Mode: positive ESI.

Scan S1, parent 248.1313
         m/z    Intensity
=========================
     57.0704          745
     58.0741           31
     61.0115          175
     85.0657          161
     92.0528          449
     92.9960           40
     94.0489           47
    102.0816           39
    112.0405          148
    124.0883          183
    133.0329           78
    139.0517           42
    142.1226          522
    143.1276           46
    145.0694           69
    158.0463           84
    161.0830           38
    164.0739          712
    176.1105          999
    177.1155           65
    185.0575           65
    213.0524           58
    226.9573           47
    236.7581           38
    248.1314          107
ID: Formula candidates: C11H22NO3S+ (83% of fragment height). Top candidate: [M+H]+ of C11H21NO3S. If C11H22NO3S+: peaks explained: 176.1105 C8H18NOS+, 164.0739 C6H14NO2S+, 145.0694 C7H13OS+, 142.1226 C8H16NO+, 133.0329 C5H9O2S+, 112.0405 C5H6NO2+, 94.0489 C2H8NO3+, 92.0528 C3H10NS+, 85.0657 C5H9O+, 61.0115 C2H5S+, 57.0704 C4H9+. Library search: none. tR 3.0 min.

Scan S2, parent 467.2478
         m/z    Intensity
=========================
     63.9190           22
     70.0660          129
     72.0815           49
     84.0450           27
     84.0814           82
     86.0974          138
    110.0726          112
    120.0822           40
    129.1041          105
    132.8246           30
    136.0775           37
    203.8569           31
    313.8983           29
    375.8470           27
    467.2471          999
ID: Small ions: 86.0974 C5H12N+, 84.0814 C5H10N+, 84.0450 C4H6NO+, 72.0815 C4H10N+, 70.0660 C4H8N+. Often a marker: 86.0974 (leucine or isoleucine immonium), 84.0814 (lysine or pipecolate immonium), 84.0450 (glutamate or glutamine fragment); isomers are possible. Formula: undetermined. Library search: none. tR 2.1 min.

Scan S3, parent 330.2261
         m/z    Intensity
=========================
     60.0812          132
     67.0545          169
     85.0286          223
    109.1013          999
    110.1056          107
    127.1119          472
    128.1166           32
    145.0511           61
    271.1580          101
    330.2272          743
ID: Ion C17H32NO5+, likely [M+H]+ of C17H31NO5; structure open. Confidence 0.89. tR 3.0 min.
Assigned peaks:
- 330.2272 = C17H32NO5+ precursor
- 127.1119 = C8H15O+
- 109.1013 = C8H13+
- 85.0286 = C4H5O2+
- 67.0545 = C5H7+
- 60.0812 = C3H10N+

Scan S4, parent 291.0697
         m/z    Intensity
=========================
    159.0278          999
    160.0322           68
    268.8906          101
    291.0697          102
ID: [M+Na]+ of C10H12N4O5, probably Inosine, O=c1nc[nH]c2c1ncn2C1OC(CO)C(O)C1O. Class: Purine nucleosides. Confidence 0.72. tR 0.8 min.
Chance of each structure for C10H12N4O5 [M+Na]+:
- Inosine, O=c1nc[nH]c2c1ncn2C1OC(CO)C(O)C1O, p=0.72
- Allopurinol riboside, OCC1OC(n2ncc3c(O)ncnc32)C(O)C1O, p=0.04
- none of these, p=0.24
Assigned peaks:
- 291.0697 = C10H12N4NaO5+ precursor
- 159.0278 = C5H4N4NaO+

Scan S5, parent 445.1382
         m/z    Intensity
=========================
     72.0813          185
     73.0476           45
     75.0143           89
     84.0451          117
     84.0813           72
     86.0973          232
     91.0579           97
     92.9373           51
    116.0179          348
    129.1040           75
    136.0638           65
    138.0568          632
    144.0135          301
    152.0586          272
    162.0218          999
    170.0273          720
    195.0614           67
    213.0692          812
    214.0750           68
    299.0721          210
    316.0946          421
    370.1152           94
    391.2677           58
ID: Tentative composition C17H25N4O8S+. Confidence 0.55. tR 1.5 min.
Assigned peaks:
- 195.0614 = C5H11N2O6+
- 170.0273 = C7H8NO2S+
- 162.0218 = C5H8NO3S+
- 152.0586 = C7H8N2O2+•
- 144.0135 = CH6NO7+
- 91.0579 = C4H11S+
- 86.0973 = C5H12N+
- 84.0813 = C5H10N+
- 84.0451 = C4H6NO+
- 72.0813 = C4H10N+

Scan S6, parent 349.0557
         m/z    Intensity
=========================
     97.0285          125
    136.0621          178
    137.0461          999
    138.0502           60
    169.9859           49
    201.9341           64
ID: Tentatively Inosine-5'-monophosphate, O=c1nc[nH]c2c1ncn2C1OC(COP(=O)(O)O)C(O)C1O (C10H13N4O8P, [M+H]+). Class: Purine nucleotides. Confidence 0.68. tR 0.7 min.
Chance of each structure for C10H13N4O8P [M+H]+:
- Inosine-5'-monophosphate, O=c1nc[nH]c2c1ncn2C1OC(COP(=O)(O)O)C(O)C1O, p=0.68
- none of these, p=0.32
Assigned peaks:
- 169.9859 = C2H5NO6P+
- 137.0461 = C5H5N4O+
- 136.0621 = C7H8N2O+•
- 97.0285 = C5H5O2+

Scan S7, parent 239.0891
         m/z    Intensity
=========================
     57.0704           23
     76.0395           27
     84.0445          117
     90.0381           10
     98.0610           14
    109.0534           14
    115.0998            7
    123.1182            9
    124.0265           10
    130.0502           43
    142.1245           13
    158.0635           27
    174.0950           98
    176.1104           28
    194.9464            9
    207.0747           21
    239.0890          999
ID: Ion formula C10H16NaO5+; adduct and structure open. Another ion of the same compound would help confirm this. tR 2.4 min.

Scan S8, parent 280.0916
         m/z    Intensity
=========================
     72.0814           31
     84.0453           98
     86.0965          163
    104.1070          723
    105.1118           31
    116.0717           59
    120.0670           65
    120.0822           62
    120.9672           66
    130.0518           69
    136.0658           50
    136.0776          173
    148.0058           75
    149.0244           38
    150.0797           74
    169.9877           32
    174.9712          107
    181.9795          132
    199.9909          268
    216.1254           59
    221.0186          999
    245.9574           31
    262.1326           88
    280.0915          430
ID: [M+Na]+ of C8H20NO6P, probably Glycero-3-phosphocholine, C[N+](C)(C)CCOP(=O)([O-])OCC(O)CO. Class: Glycerophospholipids. Confidence 0.81. tR 0.8 min.
Chance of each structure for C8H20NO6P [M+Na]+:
- Glycero-3-phosphocholine, C[N+](C)(C)CCOP(=O)([O-])OCC(O)CO, p=0.81
- beta-glycerylphosphocholine, C[N+](C)(C)CCOP(=O)([O-])OC(CO)CO, p=0.03
- none of these, p=0.16
Assigned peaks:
- 280.0915 = C8H20NNaO6P+ precursor
- 221.0186 = C5H11NaO6P+
- 116.0717 = C5H10NO2+
- 104.1070 = C5H14NO+ choline
- 86.0965 = C5H12N+
- 84.0453 = C4H6NO+

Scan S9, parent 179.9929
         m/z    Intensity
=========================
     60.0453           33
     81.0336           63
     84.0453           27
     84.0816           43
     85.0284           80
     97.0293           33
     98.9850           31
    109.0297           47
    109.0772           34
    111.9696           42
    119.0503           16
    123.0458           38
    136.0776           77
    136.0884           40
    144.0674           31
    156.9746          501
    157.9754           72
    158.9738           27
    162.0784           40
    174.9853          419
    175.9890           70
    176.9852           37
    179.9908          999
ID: Formula: undetermined. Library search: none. tR 0.3 min.

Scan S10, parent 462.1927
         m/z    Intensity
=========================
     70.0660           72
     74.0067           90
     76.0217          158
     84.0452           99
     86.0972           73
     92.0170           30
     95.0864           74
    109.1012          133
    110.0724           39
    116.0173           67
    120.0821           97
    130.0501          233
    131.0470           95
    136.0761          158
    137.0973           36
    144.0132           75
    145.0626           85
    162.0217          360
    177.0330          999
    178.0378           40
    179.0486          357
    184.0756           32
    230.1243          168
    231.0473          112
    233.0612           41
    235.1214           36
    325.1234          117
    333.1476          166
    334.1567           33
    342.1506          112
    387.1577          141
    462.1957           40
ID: Ion C19H32N3O8S+, likely [M+H]+ of C19H31N3O8S; structure open. Confidence 0.85. tR 2.9 min.
Assigned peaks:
- 462.1957 = C19H32N3O8S+ precursor
- 387.1577 = C17H27N2O6S+
- 333.1476 = C14H25N2O5S+
- 325.1234 = C15H21N2O4S+
- 233.0612 = C16H9O2+
- 231.0473 = C13H11O2S+
- 162.0217 = C5H8NO3S+
- 144.0132 = CH6NO7+
- 136.0761 = C8H10NO+
- 130.0501 = C5H8NO3+
- 116.0173 = C4H6NOS+
- 109.1012 = C8H13+
- 95.0864 = C7H11+
- 86.0972 = C5H12N+
- 84.0452 = C4H6NO+
- 76.0217 = C2H6NS+
- 74.0067 = C2H4NS+
- 70.0660 = C4H8N+

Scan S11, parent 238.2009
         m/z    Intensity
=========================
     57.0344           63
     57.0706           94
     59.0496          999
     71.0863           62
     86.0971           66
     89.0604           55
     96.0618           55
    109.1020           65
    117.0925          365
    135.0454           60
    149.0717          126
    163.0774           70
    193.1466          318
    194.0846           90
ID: Formula: undetermined. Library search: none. tR 1.8 min.

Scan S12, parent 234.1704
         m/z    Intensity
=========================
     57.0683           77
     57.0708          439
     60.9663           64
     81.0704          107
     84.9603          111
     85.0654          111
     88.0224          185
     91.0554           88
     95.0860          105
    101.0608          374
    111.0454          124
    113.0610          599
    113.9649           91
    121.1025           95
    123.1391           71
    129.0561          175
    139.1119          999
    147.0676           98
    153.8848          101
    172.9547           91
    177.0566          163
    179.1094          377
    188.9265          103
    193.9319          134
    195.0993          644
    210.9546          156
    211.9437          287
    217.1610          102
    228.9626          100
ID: Tentative composition C11H24NO4+. Another ion of the same compound would help confirm this. tR 2.8 min.

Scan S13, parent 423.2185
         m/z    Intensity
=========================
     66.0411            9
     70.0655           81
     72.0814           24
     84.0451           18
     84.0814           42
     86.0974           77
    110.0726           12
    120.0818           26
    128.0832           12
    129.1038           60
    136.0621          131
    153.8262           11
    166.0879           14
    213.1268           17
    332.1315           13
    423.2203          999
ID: Small ions: 120.0818 C8H10N+, 86.0974 C5H12N+, 84.0814 C5H10N+, 84.0451 C4H6NO+, 72.0814 C4H10N+, 70.0655 C4H8N+. Often a marker: 120.0818 (phenylalanine immonium), 86.0974 (leucine or isoleucine immonium), 84.0814 (lysine or pipecolate immonium); isomers are possible. Formula candidates: C26H32ClN2O+ (79% of fragment height). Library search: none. tR 1.9 min.

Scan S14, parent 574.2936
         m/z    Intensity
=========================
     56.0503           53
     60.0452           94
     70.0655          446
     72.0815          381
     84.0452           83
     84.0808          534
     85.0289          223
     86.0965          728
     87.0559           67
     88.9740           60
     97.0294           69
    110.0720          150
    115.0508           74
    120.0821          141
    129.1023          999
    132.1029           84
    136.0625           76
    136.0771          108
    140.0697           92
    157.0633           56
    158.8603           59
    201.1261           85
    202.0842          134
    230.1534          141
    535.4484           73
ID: Small ions: 132.1029 C6H14NO2+, 97.0294 C5H5O2+, 87.0559 C3H7N2O+, 86.0965 C5H12N+, 85.0289 C4H5O2+, 84.0808 C5H10N+, 84.0452 C4H6NO+, 72.0815 C4H10N+, 70.0655 C4H8N+, 60.0452 C2H6NO+, 56.0503 C3H6N+. Often a marker: 86.0965 (leucine or isoleucine immonium), 84.0808 (lysine or pipecolate immonium), 70.0655 (proline immonium); isomers are possible. Formula: undetermined. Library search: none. tR 3.0 min.

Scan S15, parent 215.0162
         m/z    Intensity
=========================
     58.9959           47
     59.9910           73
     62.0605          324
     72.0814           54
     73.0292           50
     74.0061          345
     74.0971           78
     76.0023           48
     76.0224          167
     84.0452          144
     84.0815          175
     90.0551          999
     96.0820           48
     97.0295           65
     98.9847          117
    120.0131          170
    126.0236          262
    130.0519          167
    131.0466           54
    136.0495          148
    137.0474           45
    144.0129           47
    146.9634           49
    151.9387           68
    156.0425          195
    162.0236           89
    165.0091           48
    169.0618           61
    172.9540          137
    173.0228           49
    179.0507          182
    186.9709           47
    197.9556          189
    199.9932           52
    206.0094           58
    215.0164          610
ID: Small ions: 73.0292 C3H5O2+. Formula: undetermined. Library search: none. tR 0.8 min.

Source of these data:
Organism: Mus musculus
Acquired on: Q-Exactive
Preparation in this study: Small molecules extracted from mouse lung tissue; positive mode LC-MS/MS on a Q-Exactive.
Material: lung tissue
Latitude and longitude as deposited: 32.84 N, 117.26 W
Time: 6 weeks
Method: positive mode LC-MS/MS, Q-Exactive
Setting: In chamber
Treatment: intermittent hypoxia/hypercapnia (IHH)
Medium: high-fat diet
Genotype: LDLR knockout
Title: Mouse Lung Tissue Extract
Tags: Mouse, Lung
